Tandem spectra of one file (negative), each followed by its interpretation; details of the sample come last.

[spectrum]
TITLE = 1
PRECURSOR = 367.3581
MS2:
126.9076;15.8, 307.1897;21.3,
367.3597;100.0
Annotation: Tentative composition C24H47O2-. A better scan would help confirm this. Observed at 615 s.

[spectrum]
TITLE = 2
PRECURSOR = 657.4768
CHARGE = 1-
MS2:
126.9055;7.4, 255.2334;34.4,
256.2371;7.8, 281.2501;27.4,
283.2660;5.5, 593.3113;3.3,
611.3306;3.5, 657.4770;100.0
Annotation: Tentative composition C40H65O7-. A better scan would help confirm this. Observed at 627 s.

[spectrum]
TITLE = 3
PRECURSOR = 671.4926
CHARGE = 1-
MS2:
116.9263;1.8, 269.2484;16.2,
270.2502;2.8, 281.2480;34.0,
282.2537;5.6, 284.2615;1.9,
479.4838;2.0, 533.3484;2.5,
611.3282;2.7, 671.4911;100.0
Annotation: Tentative formulas, best first: C41H67O7- (score 0.10, explains 60%). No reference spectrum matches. Observed at 634 s.

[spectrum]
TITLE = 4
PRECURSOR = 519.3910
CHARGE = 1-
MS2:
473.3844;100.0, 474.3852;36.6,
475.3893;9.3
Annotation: Tentative composition C28H55O8-. (p = 0.72). Observed at 612 s.
Annotated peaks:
- m/z 473.3844 C27H53O6- (loss of CH2O2)

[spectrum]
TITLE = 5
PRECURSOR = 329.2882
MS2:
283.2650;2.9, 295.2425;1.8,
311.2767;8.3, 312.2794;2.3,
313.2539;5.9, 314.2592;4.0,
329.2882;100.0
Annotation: Tentative composition C19H38NO3-. What was isolated is the M+1 isotope of that ion. Observed at 633 s.

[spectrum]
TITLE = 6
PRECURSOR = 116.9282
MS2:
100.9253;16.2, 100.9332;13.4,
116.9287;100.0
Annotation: Likely inorganic or metal-containing ion. A better scan would help confirm this. (p = 0.78). Observed at 650 s.

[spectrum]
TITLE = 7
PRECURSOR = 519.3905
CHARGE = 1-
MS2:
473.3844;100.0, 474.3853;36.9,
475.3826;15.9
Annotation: The ion is C28H55O8-. A better scan would help confirm this. (p = 0.96). Observed at 627 s.
Annotated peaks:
- m/z 473.3844 C27H53O6- (loss of CH2O2)

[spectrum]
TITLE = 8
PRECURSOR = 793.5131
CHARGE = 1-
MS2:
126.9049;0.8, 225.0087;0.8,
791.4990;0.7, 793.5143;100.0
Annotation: Tentative composition C41H77O12S-. A better scan would help confirm this. Observed at 600 s.

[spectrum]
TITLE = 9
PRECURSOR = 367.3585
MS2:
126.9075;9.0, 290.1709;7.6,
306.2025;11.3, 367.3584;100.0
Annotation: Tentative composition C24H47O2-. A better scan would help confirm this. Observed at 623 s.

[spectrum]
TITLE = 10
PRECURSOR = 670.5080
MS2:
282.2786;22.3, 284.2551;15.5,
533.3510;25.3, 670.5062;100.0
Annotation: Tentative composition C38H72NO6S-. A better scan would help confirm this. Observed at 619 s.

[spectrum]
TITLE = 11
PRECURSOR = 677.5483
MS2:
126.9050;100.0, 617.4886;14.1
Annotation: Likely inorganic or metal-containing ion. A better scan would help confirm this. (p = 0.78). Observed at 638 s.

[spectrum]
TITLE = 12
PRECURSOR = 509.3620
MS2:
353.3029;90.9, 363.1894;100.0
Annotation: Tentative composition C27H54ClO6-. Another ion of the same compound would help confirm this. Much of the strong signal is not assigned to this ion. Observed at 623 s.

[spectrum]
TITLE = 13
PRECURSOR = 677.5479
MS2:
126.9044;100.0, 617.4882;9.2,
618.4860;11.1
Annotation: Likely inorganic or metal-containing ion. A better scan would help confirm this. (p = 0.78). Observed at 642 s.

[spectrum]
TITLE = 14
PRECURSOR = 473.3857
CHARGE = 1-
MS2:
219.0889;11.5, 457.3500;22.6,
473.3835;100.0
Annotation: Tentative composition C27H53O6-. Another ion of the same compound would help confirm this. Observed at 610 s.

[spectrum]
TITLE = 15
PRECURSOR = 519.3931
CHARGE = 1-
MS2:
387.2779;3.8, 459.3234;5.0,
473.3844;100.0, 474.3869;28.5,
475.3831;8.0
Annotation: The ion is C28H55O8-. A better scan would help confirm this. (p = 0.92). Observed at 621 s.
Annotated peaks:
- m/z 473.3844 C27H53O6- (loss of CH2O2)

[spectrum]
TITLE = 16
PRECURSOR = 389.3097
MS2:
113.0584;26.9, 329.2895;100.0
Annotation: Tentative composition C22H45O3S-. Another ion of the same compound would help confirm this. (p = 0.52). Observed at 610 s.
Annotated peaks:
- m/z 329.2895 C20H41OS- (loss of C2H4O2)

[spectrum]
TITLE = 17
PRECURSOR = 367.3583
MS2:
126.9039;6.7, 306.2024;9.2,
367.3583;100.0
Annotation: Tentative composition C24H47O2-. Observed at 619 s.

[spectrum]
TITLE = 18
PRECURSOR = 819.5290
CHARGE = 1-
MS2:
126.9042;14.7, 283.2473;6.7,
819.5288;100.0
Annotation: Tentative composition C43H79O12S-. A better scan would help confirm this. Observed at 602 s.

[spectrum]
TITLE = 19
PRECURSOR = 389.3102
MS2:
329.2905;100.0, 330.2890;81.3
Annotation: Tentative composition C22H45O3S-. Another ion of the same compound would help confirm this. Observed at 622 s.

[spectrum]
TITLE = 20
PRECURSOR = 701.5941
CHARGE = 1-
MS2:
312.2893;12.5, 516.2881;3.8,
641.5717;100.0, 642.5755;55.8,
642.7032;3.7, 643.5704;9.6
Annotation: Tentative composition C41H81O8-. Another ion of the same compound would help confirm this. (p = 0.59). Observed at 638 s.
Annotated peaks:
- m/z 641.5717 C39H77O6- (loss of C2H4O2)

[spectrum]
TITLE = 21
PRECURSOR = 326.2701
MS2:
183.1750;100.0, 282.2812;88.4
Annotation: The ion is C19H36NO3-. A better scan would help confirm this. (p = 0.96). Observed at 642 s.
Annotated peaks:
- m/z 282.2812 C18H36NO- (loss of CO2)
- m/z 183.1750 C12H23O-

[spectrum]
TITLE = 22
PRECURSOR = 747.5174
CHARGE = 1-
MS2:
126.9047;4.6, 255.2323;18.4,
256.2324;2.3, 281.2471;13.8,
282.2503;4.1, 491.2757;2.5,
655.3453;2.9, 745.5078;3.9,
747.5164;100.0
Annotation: The ion is C40H76O10P-. A better scan would help confirm this. Observed at 651 s.

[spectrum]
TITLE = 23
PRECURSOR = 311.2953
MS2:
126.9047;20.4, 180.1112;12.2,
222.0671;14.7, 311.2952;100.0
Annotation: Tentative composition C20H39O2-. Observed at 619 s.

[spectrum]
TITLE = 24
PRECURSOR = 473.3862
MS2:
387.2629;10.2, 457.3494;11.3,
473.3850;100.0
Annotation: Tentative composition C27H53O6-. A better scan would help confirm this. Observed at 616 s.

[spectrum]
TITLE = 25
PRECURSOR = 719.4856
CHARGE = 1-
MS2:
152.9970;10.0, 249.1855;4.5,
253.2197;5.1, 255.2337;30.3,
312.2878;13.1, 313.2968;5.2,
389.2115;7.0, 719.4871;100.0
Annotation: Ion C38H72O10P-, likely [M-H]- of C38H73O10P; structure open. (p = 0.74). Observed at 604 s.
Annotated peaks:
- m/z 719.4871 C38H72O10P- precursor
- m/z 255.2337 C16H31O2-
- m/z 249.1855 C16H25O2-

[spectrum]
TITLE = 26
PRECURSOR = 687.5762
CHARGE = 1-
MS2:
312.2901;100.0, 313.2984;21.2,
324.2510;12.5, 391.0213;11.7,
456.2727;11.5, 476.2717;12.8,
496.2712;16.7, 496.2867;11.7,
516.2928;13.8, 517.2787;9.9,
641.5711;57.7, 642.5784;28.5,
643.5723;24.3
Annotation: Tentative composition C40H79O8-. A better scan would help confirm this. Much of the strong signal is not assigned to this ion. The spectrum may be mixed. Observed at 601 s.

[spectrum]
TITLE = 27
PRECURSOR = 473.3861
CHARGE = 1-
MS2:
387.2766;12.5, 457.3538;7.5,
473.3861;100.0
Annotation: Tentative composition C27H53O6-. A better scan would help confirm this. (p = 0.82). Observed at 623 s.
Annotated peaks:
- m/z 473.3861 C27H53O6- precursor
- m/z 457.3538 C26H49O6- (loss of CH4)
- m/z 387.2766 C21H39O6- (loss of C6H14)

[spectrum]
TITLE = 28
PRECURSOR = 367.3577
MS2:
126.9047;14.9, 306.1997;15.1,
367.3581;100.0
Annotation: Tentative composition C24H47O2-. Observed at 617 s.

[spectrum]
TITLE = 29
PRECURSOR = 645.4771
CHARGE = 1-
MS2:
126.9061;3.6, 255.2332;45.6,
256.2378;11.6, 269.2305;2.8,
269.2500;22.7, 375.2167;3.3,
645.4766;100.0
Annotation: Tentative composition C36H69O7S-. A better scan would help confirm this. (p = 0.70). Observed at 634 s.
Annotated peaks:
- m/z 645.4766 C36H69O7S- precursor
- m/z 269.2305 C17H33S-
- m/z 255.2332 C16H31O2-

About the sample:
Sample origin: Asparagopsis taxiformis
MS platform: Bruker timsTOF
Sample metadata: material: gametophyte thalli; sampling year: 2021; time: Fall; temp: 27; sample source: sample; site: Bat galim
Project: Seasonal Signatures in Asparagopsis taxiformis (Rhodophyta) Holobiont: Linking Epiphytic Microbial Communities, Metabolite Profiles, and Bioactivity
